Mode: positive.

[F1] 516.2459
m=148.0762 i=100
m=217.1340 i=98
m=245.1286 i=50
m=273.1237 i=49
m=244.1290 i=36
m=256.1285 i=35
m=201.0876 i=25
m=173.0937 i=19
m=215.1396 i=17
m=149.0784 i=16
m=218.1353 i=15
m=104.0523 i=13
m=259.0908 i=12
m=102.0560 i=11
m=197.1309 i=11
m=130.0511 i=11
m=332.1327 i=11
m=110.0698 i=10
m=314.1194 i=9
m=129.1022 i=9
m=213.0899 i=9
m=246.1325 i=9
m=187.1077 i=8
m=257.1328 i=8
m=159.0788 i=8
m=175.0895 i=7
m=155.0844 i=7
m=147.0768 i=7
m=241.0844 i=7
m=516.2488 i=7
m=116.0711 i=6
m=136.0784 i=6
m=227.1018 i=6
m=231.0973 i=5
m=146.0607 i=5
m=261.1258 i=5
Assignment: Low-mass fragments fit 116.0711 C5H10NO2+, 102.0560 C4H8NO2+. No confident formula. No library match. Retention time: 138 s.

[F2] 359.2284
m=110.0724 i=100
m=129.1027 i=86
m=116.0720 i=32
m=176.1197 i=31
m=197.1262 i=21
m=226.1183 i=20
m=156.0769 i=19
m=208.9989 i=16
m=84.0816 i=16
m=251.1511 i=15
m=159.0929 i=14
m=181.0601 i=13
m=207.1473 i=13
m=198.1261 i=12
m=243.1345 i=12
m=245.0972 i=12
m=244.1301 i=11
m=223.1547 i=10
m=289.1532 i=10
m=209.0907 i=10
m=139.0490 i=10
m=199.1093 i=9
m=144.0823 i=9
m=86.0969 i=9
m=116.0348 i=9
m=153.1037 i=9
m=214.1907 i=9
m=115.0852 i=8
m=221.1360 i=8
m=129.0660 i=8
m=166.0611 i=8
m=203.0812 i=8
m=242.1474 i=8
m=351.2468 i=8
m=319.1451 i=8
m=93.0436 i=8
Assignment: Ion C16H31N4O5+, likely [M+H]+ of C16H30N4O5; structure open. A better scan would help confirm this. Retention time: 139 s.
Chance of each structure for C16H30N4O5 [M+H]+: 0.12 Ile-Gln-Val, CCC(C)C(N)C(=O)NC(CCC(N)=O)C(=O)NC(C(=O)O)C(C)C; 0.06 Leu-Gln-Val, CC(C)CC(N)C(=O)NC(CCC(N)=O)C(=O)NC(C(=O)O)C(C)C; 0.82 not listed

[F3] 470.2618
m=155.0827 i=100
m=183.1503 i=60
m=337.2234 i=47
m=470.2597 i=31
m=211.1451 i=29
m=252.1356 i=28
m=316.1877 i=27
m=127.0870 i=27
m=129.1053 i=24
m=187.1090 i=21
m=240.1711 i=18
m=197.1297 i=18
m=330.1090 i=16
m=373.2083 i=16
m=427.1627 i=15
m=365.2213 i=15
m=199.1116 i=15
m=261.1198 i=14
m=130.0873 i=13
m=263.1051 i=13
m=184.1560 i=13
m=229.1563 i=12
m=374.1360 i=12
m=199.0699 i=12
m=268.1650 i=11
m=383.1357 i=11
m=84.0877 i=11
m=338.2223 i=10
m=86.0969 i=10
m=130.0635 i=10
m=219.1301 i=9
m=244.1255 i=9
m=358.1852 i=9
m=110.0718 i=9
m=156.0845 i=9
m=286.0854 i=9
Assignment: Precursor loses C5H8O4 to 338.2223. Peaks explained: 211.1451 C11H19N2O2+, 183.1503 C10H19N2O+, 155.0827 C7H11N2O2+. Ion formula probably C21H36N5O7+. Retention time: 140 s.
Chance of each structure for C21H35N5O7 [M+H]+: 0.13 CCC(C)C(NC(=O)C1CCCN1C(=O)C1CCCN1C(=O)CN)C(=O)NC(CO)C(=O)O (in silico); 0.87 not listed

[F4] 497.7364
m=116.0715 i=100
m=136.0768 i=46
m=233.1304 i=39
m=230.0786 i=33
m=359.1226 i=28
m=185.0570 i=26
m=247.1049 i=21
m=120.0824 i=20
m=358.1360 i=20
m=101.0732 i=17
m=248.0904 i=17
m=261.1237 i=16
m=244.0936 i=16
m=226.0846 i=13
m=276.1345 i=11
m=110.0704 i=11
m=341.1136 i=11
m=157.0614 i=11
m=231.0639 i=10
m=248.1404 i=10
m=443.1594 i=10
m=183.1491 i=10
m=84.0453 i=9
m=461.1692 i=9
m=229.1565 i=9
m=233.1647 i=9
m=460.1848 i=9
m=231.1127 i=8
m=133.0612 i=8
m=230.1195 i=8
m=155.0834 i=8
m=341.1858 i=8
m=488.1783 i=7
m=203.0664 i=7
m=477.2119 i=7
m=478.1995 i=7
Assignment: Low-mass fragments fit 116.0715 C5H10NO2+, 84.0453 C4H6NO+. No confident formula. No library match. Retention time: 234 s.

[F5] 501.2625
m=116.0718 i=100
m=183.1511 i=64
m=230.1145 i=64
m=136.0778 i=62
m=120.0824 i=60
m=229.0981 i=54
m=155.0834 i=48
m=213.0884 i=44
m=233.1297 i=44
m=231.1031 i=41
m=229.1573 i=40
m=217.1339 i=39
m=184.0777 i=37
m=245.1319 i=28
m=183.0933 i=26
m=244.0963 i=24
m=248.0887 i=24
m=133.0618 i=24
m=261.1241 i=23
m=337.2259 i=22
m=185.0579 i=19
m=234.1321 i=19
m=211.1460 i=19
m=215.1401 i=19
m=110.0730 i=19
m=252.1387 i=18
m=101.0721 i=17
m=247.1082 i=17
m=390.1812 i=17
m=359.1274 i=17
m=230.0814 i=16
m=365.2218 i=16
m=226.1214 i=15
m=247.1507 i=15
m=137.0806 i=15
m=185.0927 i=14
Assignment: Ion formula probably C21H37N6O8+. This spectrum alone may not be enough to confirm it. Retention time: 232 s.

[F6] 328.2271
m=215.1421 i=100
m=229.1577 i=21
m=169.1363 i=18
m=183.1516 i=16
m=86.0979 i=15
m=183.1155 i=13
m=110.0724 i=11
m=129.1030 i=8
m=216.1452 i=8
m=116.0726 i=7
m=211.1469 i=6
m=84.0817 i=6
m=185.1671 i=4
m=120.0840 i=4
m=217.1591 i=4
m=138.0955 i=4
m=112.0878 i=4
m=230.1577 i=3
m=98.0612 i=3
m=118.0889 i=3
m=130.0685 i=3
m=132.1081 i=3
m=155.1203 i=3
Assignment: [M+H]+ of C16H29N3O4; a weak lead is CCC(C)C(NC(=O)C1CCCN1C(=O)C(N)C(C)C)C(=O)O or something close to it. A better scan would help confirm this. Retention time: 181 s.
Chance of each structure for C16H29N3O4 [M+H]+: 0.23 Ile-Pro-Val, CCC(C)C(N)C(=O)N1CCCC1C(=O)NC(C(=O)O)C(C)C; 0.11 Leu-Pro-Val, CC(C)CC(N)C(=O)N1CCCC1C(=O)NC(C(=O)O)C(C)C; 0.06 Diprotin B, CC(C)CC(NC(=O)C1CCCN1C(=O)C(N)C(C)C)C(=O)O; 0.05 CCC(C)C(NC(=O)C1CCCN1C(=O)C(N)C(C)C)C(=O)O; 0.55 not listed

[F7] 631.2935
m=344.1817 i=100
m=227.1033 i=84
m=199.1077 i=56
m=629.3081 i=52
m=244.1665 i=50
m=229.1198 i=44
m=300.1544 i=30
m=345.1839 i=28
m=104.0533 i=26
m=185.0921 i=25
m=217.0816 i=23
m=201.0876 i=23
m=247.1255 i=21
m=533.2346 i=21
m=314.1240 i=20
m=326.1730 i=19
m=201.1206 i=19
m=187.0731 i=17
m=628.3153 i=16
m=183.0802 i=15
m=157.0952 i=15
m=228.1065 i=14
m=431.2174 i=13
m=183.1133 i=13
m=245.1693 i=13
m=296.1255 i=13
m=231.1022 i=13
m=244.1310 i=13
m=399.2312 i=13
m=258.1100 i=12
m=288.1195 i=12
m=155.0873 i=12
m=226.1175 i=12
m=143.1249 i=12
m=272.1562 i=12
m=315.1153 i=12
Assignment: Ion C26H43N6O12+, likely [M+H]+ of C26H42N6O12; structure open. Likely class: Polypeptides. A better scan would help confirm this. Retention time: 141 s.

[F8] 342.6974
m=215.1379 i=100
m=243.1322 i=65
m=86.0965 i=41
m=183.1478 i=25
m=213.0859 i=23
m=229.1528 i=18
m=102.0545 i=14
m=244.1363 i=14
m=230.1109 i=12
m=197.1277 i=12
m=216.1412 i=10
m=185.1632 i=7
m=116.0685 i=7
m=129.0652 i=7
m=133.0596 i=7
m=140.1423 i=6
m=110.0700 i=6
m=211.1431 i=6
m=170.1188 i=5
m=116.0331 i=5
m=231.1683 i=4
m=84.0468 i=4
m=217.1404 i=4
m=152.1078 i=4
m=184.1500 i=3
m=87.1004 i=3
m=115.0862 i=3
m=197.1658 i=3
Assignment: Low-mass fragments fit 140.1423 C9H18N+, 102.0545 C4H8NO2+, 86.0965 C5H12N+. No confident formula. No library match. Retention time: 203 s.

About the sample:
Source given for the study: environmental samples
Instrument: maXis
Preparation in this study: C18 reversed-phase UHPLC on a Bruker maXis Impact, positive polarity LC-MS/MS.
Material: bacterial isolate
Setting: cave
Data set: Cave Bacteria Metabolic Profiling
